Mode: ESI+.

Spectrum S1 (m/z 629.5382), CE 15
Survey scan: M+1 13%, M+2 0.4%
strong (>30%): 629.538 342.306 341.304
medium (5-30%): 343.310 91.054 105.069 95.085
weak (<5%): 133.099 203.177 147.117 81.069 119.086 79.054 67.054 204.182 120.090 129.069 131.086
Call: Ion formula probably C41H71O4+. What was isolated is the M+2 isotope of that ion. Eluted at 835 s.

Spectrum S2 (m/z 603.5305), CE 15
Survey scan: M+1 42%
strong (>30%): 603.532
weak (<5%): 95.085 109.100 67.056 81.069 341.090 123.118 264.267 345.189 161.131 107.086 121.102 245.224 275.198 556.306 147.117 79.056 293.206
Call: No confident match or formula. Eluted at 835 s.

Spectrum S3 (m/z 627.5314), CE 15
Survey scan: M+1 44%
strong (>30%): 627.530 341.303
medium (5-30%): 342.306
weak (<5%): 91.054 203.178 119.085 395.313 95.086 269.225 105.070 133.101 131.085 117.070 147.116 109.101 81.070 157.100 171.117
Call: Ion formula probably C41H71O4+. Eluted at 835 s.
Peaks:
- 91.054 C7H7+
- 95.086 C7H11+
- 105.070 C8H9+
- 117.070 C9H9+
- 119.085 C9H11+
- 131.085 C10H11+
- 133.101 C10H13+
- 203.178 C15H23+
- 269.225 C20H29+
- 341.303 C21H41O3+
- 395.313 C24H43O4+
- 627.530 C41H71O4+ precursor

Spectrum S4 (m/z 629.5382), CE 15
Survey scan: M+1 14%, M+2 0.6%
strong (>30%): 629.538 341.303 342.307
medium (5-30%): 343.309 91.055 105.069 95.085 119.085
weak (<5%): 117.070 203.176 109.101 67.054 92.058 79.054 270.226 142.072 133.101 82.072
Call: Ion formula probably C41H71O4+. What was isolated is the M+2 isotope of that ion. (p = 0.56). Eluted at 836 s.

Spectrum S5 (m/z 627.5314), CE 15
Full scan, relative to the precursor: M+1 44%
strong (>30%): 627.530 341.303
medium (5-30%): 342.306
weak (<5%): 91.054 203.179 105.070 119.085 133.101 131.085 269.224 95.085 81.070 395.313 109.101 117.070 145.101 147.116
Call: Ion formula probably C41H71O4+. Eluted at 836 s.
Peaks:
- 81.070 C6H9+
- 91.054 C7H7+
- 95.085 C7H11+
- 105.070 C8H9+
- 119.085 C9H11+
- 131.085 C10H11+
- 133.101 C10H13+
- 203.179 C15H23+
- 269.224 C20H29+
- 341.303 C21H41O3+
- 395.313 C24H43O4+
- 627.530 C41H71O4+ precursor

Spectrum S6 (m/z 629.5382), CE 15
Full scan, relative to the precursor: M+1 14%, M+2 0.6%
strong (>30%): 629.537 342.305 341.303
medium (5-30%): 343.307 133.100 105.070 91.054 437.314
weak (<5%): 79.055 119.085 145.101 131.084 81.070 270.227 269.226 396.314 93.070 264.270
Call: Ion formula probably C41H71O4+. What was isolated is the M+2 isotope of that ion. Eluted at 837 s.

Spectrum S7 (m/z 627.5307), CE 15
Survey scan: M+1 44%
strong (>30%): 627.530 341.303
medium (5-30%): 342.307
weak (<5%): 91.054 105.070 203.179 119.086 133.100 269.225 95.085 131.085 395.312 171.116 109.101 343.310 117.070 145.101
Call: Ion formula probably C41H71O4+. Eluted at 839 s.
Peaks:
- 91.054 C7H7+
- 95.085 C7H11+
- 105.070 C8H9+
- 119.086 C9H11+
- 131.085 C10H11+
- 133.100 C10H13+
- 203.179 C15H23+
- 269.225 C20H29+
- 341.303 C21H41O3+
- 627.530 C41H71O4+ precursor

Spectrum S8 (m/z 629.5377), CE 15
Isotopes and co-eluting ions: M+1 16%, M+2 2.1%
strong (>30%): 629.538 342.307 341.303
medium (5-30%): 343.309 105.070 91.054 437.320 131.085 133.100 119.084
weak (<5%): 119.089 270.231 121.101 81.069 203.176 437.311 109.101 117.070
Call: Ion formula probably C41H71O4+. What was isolated is the M+2 isotope of that ion. Eluted at 839 s.

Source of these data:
MS platform: Waters SYNAPT G2-S
